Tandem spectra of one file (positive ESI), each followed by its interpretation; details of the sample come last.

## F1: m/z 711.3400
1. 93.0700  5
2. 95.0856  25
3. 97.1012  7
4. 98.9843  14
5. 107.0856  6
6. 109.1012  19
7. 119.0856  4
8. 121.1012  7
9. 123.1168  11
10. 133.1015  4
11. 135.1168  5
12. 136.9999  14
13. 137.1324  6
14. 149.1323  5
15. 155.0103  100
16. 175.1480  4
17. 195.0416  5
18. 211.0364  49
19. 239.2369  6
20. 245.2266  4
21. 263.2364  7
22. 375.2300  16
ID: By mass alone: 123.1168 C9H15+, 121.1012 C9H13+, 109.1012 C8H13+, 97.1012 C7H13+, 95.0856 C7H11+. Candidate ion formulas, none certain: C30H56NaO17+, score 0.17. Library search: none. Retention time: 42.0 min.

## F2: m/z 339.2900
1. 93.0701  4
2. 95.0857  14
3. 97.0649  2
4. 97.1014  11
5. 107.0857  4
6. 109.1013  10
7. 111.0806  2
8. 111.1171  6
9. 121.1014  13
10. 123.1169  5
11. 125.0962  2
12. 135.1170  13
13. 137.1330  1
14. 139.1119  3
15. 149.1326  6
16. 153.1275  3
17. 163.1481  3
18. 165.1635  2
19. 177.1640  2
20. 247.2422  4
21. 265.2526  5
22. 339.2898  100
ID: Main product ions: 135.1170 C10H15+, 121.1014 C9H13+, 95.0857 C7H11+. Ion C21H39O3+, likely [M+H-H2O]+ of C21H40O4; structure open. Retention time: 42.2 min.

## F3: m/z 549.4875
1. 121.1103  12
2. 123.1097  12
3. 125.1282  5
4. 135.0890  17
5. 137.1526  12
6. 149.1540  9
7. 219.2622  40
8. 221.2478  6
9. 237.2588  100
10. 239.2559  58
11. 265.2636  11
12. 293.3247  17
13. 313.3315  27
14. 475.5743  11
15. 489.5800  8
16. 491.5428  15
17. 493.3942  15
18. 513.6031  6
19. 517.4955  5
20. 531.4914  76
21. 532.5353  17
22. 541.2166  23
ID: Tentative composition C35H65O4+. Retention time: 42.2 min.

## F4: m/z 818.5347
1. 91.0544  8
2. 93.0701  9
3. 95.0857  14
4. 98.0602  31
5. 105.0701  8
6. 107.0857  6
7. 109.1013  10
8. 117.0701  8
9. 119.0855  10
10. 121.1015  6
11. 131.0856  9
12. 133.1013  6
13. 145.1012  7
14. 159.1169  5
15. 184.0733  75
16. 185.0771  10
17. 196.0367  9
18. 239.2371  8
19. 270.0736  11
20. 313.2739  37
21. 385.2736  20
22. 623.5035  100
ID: By mass alone: 131.0856 C10H11+, 119.0855 C9H11+, 109.1013 C8H13+, 95.0857 C7H11+, 93.0701 C7H9+. Formula: undetermined. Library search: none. Retention time: 42.3 min.

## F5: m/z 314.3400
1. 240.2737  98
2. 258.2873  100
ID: Tentative composition C20H44NO+. This scan alone may not settle the call. Retention time: 42.3 min.

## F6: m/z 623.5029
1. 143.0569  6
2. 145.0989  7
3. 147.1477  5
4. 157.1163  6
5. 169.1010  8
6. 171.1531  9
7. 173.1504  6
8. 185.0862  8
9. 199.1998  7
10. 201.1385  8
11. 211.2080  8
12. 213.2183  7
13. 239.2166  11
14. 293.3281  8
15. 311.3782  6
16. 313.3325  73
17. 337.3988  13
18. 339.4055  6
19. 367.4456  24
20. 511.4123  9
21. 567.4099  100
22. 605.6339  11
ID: The ion is C41H67O4+. This scan alone may not settle the call. Much of the strong signal is not assigned to this ion. Retention time: 42.4 min.

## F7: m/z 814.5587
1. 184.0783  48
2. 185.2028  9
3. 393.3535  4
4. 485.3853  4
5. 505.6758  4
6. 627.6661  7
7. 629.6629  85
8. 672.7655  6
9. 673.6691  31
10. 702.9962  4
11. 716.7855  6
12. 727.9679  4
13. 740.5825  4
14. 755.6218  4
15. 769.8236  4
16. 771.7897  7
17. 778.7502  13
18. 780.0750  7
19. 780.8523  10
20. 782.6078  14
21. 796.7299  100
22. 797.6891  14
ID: Tentative composition C44H81NO10P+. Much of the strong signal is not assigned to this ion. Retention time: 42.4 min.

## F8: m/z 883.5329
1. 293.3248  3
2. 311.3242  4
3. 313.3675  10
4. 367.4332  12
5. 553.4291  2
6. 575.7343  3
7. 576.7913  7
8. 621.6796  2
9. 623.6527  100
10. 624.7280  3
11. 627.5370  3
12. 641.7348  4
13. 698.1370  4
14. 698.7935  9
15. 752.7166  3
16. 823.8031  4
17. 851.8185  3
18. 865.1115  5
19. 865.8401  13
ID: The ion is C47H80O13P+. This scan alone may not settle the call. Much of the strong signal is not assigned to this ion. Retention time: 42.5 min.

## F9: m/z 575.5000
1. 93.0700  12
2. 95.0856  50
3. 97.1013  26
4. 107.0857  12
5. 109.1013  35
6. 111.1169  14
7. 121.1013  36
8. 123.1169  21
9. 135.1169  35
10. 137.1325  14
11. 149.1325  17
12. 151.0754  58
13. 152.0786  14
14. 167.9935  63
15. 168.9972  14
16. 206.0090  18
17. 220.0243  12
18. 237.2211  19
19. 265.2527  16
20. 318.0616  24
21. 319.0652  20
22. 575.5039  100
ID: By mass alone: 135.1169 C10H15+, 121.1013 C9H13+, 109.1013 C8H13+, 97.1013 C7H13+, 95.0856 C7H11+. Formula: undetermined. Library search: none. Retention time: 42.5 min.

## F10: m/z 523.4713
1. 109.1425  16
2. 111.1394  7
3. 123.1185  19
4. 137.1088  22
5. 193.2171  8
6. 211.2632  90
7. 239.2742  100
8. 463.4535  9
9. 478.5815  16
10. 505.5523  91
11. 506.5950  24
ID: The ion is C33H63O4+. This scan alone may not settle the call. Retention time: 42.7 min.

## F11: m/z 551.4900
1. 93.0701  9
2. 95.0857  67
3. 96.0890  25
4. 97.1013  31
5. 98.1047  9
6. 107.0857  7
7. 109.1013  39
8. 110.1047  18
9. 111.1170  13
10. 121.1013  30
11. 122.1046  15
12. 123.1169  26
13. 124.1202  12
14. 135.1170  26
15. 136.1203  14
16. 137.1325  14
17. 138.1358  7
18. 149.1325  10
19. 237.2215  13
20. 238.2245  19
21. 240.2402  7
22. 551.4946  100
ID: By mass alone: 123.1169 C9H15+, 121.1013 C9H13+, 109.1013 C8H13+, 97.1013 C7H13+, 95.0857 C7H11+. Formula: undetermined. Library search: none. Retention time: 43.0 min.

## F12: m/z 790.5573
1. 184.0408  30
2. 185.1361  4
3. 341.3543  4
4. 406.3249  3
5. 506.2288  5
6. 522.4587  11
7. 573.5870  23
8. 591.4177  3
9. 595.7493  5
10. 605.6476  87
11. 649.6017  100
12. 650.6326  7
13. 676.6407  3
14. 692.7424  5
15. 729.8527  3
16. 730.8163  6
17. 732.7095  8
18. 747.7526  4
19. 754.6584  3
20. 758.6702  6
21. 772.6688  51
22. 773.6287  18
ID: Tentative composition C42H81NO10P+. Retention time: 43.1 min.

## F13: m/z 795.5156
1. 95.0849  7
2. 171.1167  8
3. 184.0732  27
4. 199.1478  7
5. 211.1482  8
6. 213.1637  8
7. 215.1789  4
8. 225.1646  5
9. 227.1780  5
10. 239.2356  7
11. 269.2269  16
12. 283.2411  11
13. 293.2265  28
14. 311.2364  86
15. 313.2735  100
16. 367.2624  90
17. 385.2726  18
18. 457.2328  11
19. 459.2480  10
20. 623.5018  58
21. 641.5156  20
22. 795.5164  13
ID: Ion C44H76O10P+, likely [M+H-H2O]+ of C44H77O11P; structure open. Retention time: 43.1 min.

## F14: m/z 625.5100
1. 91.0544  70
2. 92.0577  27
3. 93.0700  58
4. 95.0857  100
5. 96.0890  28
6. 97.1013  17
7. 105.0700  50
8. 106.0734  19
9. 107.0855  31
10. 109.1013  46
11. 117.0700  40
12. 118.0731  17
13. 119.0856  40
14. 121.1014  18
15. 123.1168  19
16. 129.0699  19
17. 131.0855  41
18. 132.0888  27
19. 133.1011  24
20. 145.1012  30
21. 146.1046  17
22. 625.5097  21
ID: By mass alone: 109.1013 C8H13+, 105.0700 C8H9+, 95.0857 C7H11+, 93.0700 C7H9+, 91.0544 C7H7+. Often a marker: 91.0544 (benzyl or tropylium); isomers are possible. Formula: undetermined. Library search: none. Retention time: 43.2 min.

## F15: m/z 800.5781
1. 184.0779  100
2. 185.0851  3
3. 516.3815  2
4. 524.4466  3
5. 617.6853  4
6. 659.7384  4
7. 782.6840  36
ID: Tentative composition C44H83NO9P+. Much of the strong signal is not assigned to this ion. Retention time: 43.2 min.

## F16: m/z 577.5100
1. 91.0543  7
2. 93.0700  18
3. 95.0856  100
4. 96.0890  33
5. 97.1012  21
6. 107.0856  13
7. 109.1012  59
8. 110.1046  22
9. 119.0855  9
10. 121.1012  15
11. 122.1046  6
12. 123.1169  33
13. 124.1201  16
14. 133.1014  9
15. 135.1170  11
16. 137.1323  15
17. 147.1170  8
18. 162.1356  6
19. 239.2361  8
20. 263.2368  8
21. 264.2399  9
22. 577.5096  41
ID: By mass alone: 123.1169 C9H15+, 109.1012 C8H13+, 97.1012 C7H13+, 95.0856 C7H11+, 93.0700 C7H9+. Formula: undetermined. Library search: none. Retention time: 43.2 min.

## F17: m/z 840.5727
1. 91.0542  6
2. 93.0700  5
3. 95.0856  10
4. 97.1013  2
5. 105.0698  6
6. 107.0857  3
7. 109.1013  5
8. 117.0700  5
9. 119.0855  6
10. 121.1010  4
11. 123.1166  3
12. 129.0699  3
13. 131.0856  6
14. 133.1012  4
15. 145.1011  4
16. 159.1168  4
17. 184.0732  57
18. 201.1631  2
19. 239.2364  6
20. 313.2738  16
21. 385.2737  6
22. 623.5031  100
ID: Assigned ions: 313.2738 C19H37O3+, 184.0732 C5H15NO4P+, 95.0856 C7H11+, 91.0542 C7H7+. Tentative composition C46H83NO10P+. Retention time: 43.3 min.

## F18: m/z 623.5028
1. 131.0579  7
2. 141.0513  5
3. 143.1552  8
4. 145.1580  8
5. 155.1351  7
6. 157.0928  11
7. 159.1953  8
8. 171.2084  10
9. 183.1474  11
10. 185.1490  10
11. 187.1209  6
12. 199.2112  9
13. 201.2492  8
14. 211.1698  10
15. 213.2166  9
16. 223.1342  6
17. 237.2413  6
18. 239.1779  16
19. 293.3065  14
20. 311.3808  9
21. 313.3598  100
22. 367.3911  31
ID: The ion is C41H67O4+. This scan alone may not settle the call. Retention time: 43.4 min.

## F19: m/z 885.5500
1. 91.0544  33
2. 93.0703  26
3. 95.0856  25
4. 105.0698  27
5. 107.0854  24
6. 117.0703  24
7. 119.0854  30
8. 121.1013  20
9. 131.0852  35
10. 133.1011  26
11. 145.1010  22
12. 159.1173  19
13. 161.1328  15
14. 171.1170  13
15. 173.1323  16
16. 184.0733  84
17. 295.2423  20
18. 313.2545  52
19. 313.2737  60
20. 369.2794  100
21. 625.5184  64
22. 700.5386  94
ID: By mass alone: 133.1011 C10H13+, 119.0854 C9H11+, 105.0698 C8H9+, 93.0703 C7H9+, 91.0544 C7H7+. Often a marker: 91.0544 (benzyl or tropylium); isomers are possible. Formula: undetermined. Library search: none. Retention time: 43.5 min.

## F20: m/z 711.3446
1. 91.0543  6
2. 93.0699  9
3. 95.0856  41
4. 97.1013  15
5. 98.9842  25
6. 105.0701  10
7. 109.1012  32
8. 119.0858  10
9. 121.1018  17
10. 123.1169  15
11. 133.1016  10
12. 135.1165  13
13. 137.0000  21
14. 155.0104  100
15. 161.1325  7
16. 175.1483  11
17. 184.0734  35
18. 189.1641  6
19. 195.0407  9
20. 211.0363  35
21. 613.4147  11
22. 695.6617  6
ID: By mass alone: 123.1169 C9H15+, 121.1018 C9H13+, 109.1012 C8H13+, 97.1013 C7H13+, 95.0856 C7H11+. Formula: undetermined. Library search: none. Retention time: 43.7 min.

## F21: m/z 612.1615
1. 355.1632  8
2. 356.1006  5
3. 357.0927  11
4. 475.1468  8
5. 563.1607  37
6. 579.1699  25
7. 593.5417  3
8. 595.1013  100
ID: Likely siloxane background ion. This scan alone may not settle the call. Retention time: 43.8 min.

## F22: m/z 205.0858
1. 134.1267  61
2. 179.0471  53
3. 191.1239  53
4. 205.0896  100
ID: Tentative composition C12H13O3+. Retention time: 43.9 min.

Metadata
Species: Mus musculus; MERS coronavirus
Instrument: LTQ Orbitrap Velos
Preparation in this study: MPLEx chloroform/methanol extraction of lung homogenate; lipid (organic) phase analysed by LC-MS/MS on an LTQ Orbitrap Velos, positive mode, HSS T3 column.
This injection: material: lung; time: day 2; method: lipidomics LC-MS/MS positive mode, LTQ Orbitrap Velos, HSS T3; treatment: icMERS-CoV MA1 infection, 5x10^4 pfu; strain: C57BL/6J-hDPP4; dose: 5x10^4 pfu
Dataset: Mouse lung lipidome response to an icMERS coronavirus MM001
